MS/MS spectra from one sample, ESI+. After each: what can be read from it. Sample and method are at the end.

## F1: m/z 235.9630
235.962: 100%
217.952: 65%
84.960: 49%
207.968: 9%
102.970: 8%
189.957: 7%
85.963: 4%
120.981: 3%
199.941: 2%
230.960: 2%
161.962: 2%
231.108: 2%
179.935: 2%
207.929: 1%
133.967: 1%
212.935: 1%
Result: Reads as inorganic or metal-containing ion. Confidence 0.80. Eluted at 0.8 min.

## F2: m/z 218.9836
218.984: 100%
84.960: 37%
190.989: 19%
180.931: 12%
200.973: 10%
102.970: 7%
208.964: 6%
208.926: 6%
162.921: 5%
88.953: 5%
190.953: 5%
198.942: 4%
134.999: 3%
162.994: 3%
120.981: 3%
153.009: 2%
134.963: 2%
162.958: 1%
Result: Reads as inorganic or metal-containing ion. Confidence 0.80. Eluted at 0.8 min.

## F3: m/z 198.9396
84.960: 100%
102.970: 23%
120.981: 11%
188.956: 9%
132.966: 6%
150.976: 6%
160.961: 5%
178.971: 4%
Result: Reads as inorganic or metal-containing ion. Confidence 0.80. Eluted at 0.8 min.

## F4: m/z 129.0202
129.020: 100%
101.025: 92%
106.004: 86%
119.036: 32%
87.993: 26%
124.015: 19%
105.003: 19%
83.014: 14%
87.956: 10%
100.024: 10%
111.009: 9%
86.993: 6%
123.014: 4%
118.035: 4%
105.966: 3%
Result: Neutral losses: CO to 101.025, CH2O2 to 83.014. Formula: undetermined. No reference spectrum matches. Eluted at 0.8 min.

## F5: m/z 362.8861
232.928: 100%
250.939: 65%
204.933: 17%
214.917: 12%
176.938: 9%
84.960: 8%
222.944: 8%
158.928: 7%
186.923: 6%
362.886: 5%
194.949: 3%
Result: Reads as inorganic or metal-containing ion. Confidence 0.80. Eluted at 0.8 min.

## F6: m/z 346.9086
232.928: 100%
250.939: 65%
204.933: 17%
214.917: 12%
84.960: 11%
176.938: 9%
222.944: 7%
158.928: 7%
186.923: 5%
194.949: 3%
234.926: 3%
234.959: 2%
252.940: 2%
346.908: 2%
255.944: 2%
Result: Reads as inorganic or metal-containing ion. Confidence 0.80. Eluted at 0.8 min.

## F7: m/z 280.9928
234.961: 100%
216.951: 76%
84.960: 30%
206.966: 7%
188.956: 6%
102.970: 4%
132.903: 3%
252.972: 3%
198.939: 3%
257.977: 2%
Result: Reads as inorganic or metal-containing ion. Confidence 0.80. Eluted at 0.8 min.

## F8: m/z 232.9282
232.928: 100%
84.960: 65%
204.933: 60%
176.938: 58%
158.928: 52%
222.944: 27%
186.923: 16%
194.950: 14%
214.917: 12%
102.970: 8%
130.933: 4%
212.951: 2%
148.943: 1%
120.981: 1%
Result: Reads as inorganic or metal-containing ion. Confidence 0.80. Eluted at 0.8 min.

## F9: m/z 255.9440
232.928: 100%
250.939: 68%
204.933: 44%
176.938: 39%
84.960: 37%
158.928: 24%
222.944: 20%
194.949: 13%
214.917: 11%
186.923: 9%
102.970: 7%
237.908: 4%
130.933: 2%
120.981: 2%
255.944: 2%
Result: Reads as inorganic or metal-containing ion. Confidence 0.80. Eluted at 0.8 min.

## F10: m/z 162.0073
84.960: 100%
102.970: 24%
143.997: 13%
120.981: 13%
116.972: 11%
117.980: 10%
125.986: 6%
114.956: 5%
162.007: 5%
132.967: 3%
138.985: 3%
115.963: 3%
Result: Reads as inorganic or metal-containing ion. Confidence 0.80. Eluted at 0.8 min.

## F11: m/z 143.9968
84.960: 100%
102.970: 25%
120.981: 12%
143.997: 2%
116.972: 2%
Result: Likely calcium adduct ion: CaC4H5N2Na+. Confidence 0.80. Eluted at 0.8 min.

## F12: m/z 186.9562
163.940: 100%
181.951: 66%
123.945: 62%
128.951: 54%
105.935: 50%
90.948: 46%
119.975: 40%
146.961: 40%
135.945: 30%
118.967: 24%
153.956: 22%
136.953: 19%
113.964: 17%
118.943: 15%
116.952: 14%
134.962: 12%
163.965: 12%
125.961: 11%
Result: Reads as inorganic or metal-containing ion. Confidence 0.80. Eluted at 0.9 min.

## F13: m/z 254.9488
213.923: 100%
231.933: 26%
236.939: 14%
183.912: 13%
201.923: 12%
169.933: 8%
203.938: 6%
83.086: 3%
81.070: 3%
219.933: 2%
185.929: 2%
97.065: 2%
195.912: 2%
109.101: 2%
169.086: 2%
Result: Reads as inorganic or metal-containing ion. Confidence 0.80. Eluted at 0.9 min.

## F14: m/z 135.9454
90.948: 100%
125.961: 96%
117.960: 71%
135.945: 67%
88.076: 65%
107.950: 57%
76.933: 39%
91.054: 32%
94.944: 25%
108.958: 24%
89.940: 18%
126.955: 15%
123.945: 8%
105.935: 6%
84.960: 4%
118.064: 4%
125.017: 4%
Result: Reads as inorganic or metal-containing ion. Confidence 0.80. Eluted at 0.9 min.

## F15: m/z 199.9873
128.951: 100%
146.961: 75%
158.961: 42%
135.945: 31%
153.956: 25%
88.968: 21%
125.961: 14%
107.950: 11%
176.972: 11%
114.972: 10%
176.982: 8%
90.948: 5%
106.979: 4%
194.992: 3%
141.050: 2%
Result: Reads as inorganic or metal-containing ion. Confidence 0.80. Eluted at 1.0 min.

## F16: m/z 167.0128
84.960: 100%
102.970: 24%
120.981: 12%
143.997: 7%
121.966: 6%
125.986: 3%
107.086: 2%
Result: Reads as inorganic or metal-containing ion. Confidence 0.80. Eluted at 1.0 min.

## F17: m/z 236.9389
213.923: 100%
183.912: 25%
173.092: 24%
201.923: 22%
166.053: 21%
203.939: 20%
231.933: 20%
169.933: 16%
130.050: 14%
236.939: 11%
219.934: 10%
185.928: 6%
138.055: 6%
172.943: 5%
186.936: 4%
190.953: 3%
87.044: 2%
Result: Reads as inorganic or metal-containing ion. Confidence 0.80. Eluted at 1.0 min.

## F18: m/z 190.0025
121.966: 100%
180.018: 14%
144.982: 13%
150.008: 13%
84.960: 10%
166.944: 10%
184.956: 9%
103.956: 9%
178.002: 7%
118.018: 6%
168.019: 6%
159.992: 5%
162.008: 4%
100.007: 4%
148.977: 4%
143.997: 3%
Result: Likely calcium adduct ion: CaC5H7N2O2Na+. Confidence 0.70. Eluted at 1.0 min.

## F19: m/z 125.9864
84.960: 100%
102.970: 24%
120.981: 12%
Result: Likely calcium adduct ion: CaC3H4NO2+. Confidence 0.65. Eluted at 1.1 min.

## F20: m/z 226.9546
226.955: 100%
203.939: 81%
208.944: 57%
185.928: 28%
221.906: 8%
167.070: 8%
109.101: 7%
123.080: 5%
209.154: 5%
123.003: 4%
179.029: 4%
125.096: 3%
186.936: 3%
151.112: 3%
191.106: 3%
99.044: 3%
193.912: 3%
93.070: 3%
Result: Reads as inorganic or metal-containing ion. This scan alone may not settle the call. Confidence 0.78. Eluted at 1.1 min.

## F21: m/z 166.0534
75.027: 100% = C3H7S+ (C2H5NO3 lost)
102.055: 79% = C4H8NO2+ (CH4OS lost)
149.027: 79% = C5H9O3S+ (NH3 lost)
166.053: 64% = C5H12NO3S+ (precursor)
142.967: 32%
120.081: 11%
121.973: 9%
108.044: 8%
87.044: 8% = C4H7O2+ (CH5NOS lost)
120.965: 7%
124.087: 7%
138.055: 6%
142.978: 6%
86.032: 6%
84.053: 5%
121.065: 3%
112.048: 3%
137.987: 3%
Result: Tentatively Methionine sulfoxide, C[S+]([O-])CCC(N)C(=O)O (C5H11NO3S, [M+H]+). The call may need more than this one scan. Confidence 0.57. Eluted at 1.1 min.
Structure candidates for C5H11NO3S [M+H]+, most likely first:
Methionine sulfoxide, C[S+]([O-])CCC(N)C(=O)O (0.57)
none of these (0.43)

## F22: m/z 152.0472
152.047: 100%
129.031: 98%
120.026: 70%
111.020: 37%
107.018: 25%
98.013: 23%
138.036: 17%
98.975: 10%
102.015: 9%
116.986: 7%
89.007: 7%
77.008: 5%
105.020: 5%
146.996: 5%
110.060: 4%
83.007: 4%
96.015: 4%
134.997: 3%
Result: Tentative composition C4H11NO3P+. Another ion of the same compound would help confirm this. Some main peaks are unassigned, so the spectrum may be mixed. Eluted at 1.1 min.

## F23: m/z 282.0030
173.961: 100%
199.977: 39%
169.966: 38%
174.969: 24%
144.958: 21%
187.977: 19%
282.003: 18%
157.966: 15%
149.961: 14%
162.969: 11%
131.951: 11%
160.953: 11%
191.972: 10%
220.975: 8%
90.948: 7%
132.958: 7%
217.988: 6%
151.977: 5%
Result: Reads as inorganic or metal-containing ion. Confidence 0.80. Eluted at 1.1 min.

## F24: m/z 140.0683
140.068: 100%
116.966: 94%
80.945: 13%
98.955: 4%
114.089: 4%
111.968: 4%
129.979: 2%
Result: Reads as inorganic or metal-containing ion. Confidence 0.80. Eluted at 1.2 min.

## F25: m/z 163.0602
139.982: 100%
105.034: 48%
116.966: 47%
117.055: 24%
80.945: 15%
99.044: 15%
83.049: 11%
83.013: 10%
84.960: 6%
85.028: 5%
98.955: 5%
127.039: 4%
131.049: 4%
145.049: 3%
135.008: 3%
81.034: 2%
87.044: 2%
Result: Ion formula C6H11O5+; adduct and structure open. Some main peaks are unassigned, so the spectrum may be mixed. Eluted at 1.2 min.

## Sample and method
Sample metadata: blank or medium control
